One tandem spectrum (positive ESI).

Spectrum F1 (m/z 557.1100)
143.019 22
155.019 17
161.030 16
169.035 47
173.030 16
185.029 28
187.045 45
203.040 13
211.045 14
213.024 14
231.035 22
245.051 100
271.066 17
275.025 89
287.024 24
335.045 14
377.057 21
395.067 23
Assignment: Formula candidates: C18H25N2O18+, score 0.42. RT = 0.3 min

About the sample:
Source given for the study: C57BL/6N
Mass spectrometer: Q Exactive
Sample: latitude and longitude as deposited: 42.06 N, 87.67 W; material: control food; method: C18 reverse phase, positive mode, Q Exactive; extract: methanol-water (1:1); time: post stress
Project: ONR Primary - Stool
